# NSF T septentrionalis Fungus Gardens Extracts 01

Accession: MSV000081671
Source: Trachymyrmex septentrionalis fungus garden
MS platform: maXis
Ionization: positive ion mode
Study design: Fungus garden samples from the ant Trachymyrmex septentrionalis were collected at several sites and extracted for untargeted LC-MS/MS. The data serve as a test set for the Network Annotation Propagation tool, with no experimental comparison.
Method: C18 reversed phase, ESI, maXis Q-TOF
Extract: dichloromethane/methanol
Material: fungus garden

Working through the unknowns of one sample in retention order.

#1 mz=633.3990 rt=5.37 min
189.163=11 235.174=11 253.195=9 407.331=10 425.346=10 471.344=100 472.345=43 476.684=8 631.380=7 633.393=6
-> Best ion formula, uncertain: C36H57O9+.
Peaks: 633.393: C36H57O9+ (precursor); 471.344: C30H47O4+; 407.331: C29H43O+; 253.195: C19H25+; 189.163: C14H21+
Possible structures for C36H56O9 [M+H]+ (probability): CC1(C(=O)OC2OC(CO)C(O)C(O)C2O)CCC2(C)CCC3(C)C(=CC(=O)C4C5(C)CCC(O)C(C)(C)C5CCC43C)C2C1 (0.29); other (0.71)

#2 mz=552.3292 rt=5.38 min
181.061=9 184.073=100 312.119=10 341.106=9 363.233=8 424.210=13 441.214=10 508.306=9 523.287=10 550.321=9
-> Best ion formula, uncertain: C26H51NO9P+.
Peaks: 424.210: C18H35NO8P+; 312.119: C11H23NO7P+; 184.073: C5H15NO4P+; 181.061: C6H14O4P+

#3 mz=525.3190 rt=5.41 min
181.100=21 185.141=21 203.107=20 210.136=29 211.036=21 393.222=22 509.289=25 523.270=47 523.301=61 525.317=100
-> Best ion formula, uncertain: C30H46NaO6+. A better scan would help confirm this.

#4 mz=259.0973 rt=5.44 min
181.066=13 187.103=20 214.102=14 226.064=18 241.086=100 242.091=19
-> Precursor loses H2O to 241.086. Formula candidates: C15H15O4+ 0.61. Top candidate: [M+H]+ of C15H14O4. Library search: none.

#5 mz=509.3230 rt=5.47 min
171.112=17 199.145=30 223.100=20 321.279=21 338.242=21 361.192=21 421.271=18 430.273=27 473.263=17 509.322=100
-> Best ion formula, uncertain: C30H46NaO5+. This ion alone may not settle the call.

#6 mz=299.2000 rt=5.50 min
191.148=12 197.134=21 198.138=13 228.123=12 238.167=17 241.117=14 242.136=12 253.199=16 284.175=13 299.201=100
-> The ion is C20H27O2+. A better scan would help confirm this.

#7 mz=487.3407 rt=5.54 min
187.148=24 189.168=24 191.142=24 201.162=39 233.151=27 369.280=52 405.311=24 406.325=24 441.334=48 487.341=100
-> C30H47O5+; most likely C30H46O5 as [M+H]+. No structure assigned.

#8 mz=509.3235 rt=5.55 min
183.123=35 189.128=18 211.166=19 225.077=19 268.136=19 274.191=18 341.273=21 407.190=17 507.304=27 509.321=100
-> The ion is C30H46NaO5+. This ion alone may not settle the call.

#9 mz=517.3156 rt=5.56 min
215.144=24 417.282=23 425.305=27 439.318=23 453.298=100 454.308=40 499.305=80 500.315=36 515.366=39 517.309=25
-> The ion is C30H45O7+.

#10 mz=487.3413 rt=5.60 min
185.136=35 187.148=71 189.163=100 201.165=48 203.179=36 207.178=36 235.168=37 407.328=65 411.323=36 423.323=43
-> The ion is C30H47O5+.

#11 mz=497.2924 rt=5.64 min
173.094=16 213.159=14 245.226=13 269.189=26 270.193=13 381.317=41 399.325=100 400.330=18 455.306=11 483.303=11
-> Best ion formula, uncertain: C27H45O6S+. Likely class: Steroids and steroid derivatives.
Peaks: 399.325: C27H43O2+ (H2O4S lost); 381.317: C24H45OS+; 269.189: C19H25O+; 245.226: C18H29+

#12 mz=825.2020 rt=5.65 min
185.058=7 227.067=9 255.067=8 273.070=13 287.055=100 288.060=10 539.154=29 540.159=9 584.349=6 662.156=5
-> C43H37O17+; most likely C43H36O17 as [M+H]+. No structure assigned. Likely class: Flavonoids.
Peaks: 539.154: C28H27O11+; 287.055: C15H11O6+
Possible structures for C43H36O17 [M+H]+ (probability): CC(=O)OC1C(COC(=O)C=Cc2ccc(O)cc2)OC(Oc2c(-c3ccc(O)cc3)oc3cc(O)cc(O)c3c2=O)C(OC(=O)C=Cc2ccc(O)cc2)C1OC(C)=O (0.37); CC(=O)OCC1OC(Oc2c(-c3ccc(O)cc3)oc3cc(O)cc(O)c3c2=O)C(OC(=O)C=Cc2ccc(O)cc2)C(OC(C)=O)C1OC(=O)C=Cc1ccc(O)cc1 (0.21); CC(=O)OC1C(Oc2c(-c3ccc(O)cc3)oc3cc(O)cc(O)c3c2=O)OC(COC(=O)C=Cc2ccc(O)cc2)C(OC(=O)C=Cc2ccc(O)cc2)C1OC(C)=O (0.10); CC(=O)OC1C(Oc2cc(O)c3c(=O)c(O)c(-c4ccc(O)cc4)oc3c2)OC(COC(=O)C=Cc2ccc(O)cc2)C(OC(=O)C=Cc2ccc(O)cc2)C1OC(C)=O (0.06); other (0.26)

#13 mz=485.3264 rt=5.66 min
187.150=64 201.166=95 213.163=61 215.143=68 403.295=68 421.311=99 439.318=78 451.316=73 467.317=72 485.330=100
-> Precursor loses H2O to 467.317, CH2O2 + H2O to 421.311. No confident formula. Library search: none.

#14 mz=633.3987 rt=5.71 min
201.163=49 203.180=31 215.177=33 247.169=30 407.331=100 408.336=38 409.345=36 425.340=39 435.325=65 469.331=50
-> C36H57O9+; most likely C36H56O9 as [M+H]+. No structure assigned. Likely class: Prenol lipids.
Peaks: 469.331: C30H45O4+; 435.325: C30H43O2+; 425.340: C29H45O2+; 409.345: C29H45O+; 407.331: C29H43O+; 247.169: C16H23O2+; 203.180: C15H23+; 201.163: C15H21+

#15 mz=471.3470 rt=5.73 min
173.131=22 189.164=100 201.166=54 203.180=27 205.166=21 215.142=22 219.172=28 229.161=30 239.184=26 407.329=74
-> The ion is C30H47O4+.

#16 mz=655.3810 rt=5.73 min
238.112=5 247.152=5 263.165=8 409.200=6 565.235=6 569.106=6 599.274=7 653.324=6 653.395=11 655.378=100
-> The ion is C36H56NaO9+. This ion alone may not settle the call.

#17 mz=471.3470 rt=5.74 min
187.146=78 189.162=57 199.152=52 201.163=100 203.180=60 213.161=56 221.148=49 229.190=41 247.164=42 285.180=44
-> The ion is C30H47O4+. Much of the strong signal is not assigned to this ion.

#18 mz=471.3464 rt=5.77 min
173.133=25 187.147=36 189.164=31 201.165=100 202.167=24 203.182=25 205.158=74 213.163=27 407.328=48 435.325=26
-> The ion is C30H47O4+. A better scan would help confirm this.

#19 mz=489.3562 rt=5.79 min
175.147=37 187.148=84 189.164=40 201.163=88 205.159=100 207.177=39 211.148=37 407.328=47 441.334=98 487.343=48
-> [M+H]+ of C30H48O5; a weak lead is euscaphic acid, CC1CCC2(C(=O)O)CCC3(C)C(=CCC4C5(C)CC(O)C(O)C(C)(C)C5CCC43C)C2C1(C)O or something close to it. Likely class: Prenol lipids.
Peaks: 441.334: C29H45O3+ (CH4O2 lost); 211.148: C16H19+; 205.159: C14H21O+; 201.163: C15H21+; 189.164: C14H21+; 187.148: C14H19+; 175.147: C13H19+
Possible structures for C30H48O5 [M+H]+ (probability): euscaphic acid, CC1CCC2(C(=O)O)CCC3(C)C(=CCC4C5(C)CC(O)C(O)C(C)(C)C5CCC43C)C2C1(C)O (0.25); Caulophyllogenin, CC1(C)CCC2(C(=O)O)C(O)CC3(C)C(=CCC4C5(C)CCC(O)C(C)(CO)C5CCC43C)C2C1 (0.06); other (0.69)

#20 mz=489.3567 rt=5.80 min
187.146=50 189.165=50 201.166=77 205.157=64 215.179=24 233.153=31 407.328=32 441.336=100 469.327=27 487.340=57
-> The ion is C30H49O5+.

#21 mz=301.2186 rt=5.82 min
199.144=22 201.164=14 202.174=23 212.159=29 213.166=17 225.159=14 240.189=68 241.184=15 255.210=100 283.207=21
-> Precursor loses H2O to 283.207. No confident formula. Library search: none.

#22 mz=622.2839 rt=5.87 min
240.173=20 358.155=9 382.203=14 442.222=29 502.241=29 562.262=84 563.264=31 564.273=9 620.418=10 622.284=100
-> Best ion formula, uncertain: C29H45NNaO12+. A better scan would help confirm this.
Peaks: 622.284: C29H45NNaO12+ (precursor); 562.262: C27H41NNaO10+ (C2H4O2 lost); 240.173: C15H23NNa+

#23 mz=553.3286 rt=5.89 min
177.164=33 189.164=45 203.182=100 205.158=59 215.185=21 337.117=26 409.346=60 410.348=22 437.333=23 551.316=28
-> No confident formula. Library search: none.

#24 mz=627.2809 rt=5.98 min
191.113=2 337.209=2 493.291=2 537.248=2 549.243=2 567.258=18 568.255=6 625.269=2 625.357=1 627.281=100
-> Best ion formula, uncertain: C35H39N4O7+. Likely class: Tetrapyrroles and derivatives.
Peaks: 627.281: C35H39N4O7+ (precursor); 568.255: C34H36N2O6+•; 567.258: C33H35N4O5+ (C2H4O2 lost); 537.248: C32H33N4O4+ (C3H6O3 lost); 191.113: C6H15N4O3+
Possible structures for C35H38N4O7 [M+H]+ (probability): CCC1c2cc3[nH]c4c(c3C)C(=O)C(O)(C(=O)OC)c4c3nc(cc4[nH]c(cc(n2)C1C)c(C(C)=O)c4C)C(C)C3CCC(=O)O (0.13); CCC1C2C=c3[nH]c4c(c3C)C(=O)C(O)(C(=O)OC)C=4C3=NC(=Cc4[nH]c(c(C(C)=O)c4C)C=C(N2)C1C)C(C)C3C=CC(=O)O (0.05); other (0.82)

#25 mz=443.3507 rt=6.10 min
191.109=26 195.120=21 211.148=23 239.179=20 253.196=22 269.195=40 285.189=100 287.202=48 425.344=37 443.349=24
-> Best ion formula, uncertain: C29H47O3+. Much of the strong signal is not assigned to this ion.

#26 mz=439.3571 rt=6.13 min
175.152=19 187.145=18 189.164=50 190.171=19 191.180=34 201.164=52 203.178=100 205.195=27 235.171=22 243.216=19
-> The ion is C30H47O2+.

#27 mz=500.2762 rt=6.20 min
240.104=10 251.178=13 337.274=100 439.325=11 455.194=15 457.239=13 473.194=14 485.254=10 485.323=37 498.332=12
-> A weak lead: LPE 20:5, C25H42NO7P, [M+H]+.
Peaks: 485.254: C24H40NO7P+•; 337.274: C21H37O3+; 251.178: C12H28O3P+

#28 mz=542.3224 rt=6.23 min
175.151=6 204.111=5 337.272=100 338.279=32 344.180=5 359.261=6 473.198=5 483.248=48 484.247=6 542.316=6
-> C26H50NNaO7P+; most likely C26H50NO7P as [M+Na]+. No structure assigned. Likely class: Glycerophospholipids.
Peaks: 542.316: C26H50NNaO7P+ (precursor); 483.248: C23H41NaO7P+ (C3H9N lost)

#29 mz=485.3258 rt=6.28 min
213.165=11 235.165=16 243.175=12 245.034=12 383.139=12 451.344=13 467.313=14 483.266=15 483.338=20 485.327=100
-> Best ion formula, uncertain: C30H45O5+.

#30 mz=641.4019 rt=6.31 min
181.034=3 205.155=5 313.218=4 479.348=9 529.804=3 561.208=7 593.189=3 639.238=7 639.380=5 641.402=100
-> The ion is C36H58NaO8+. A better scan would help confirm this.
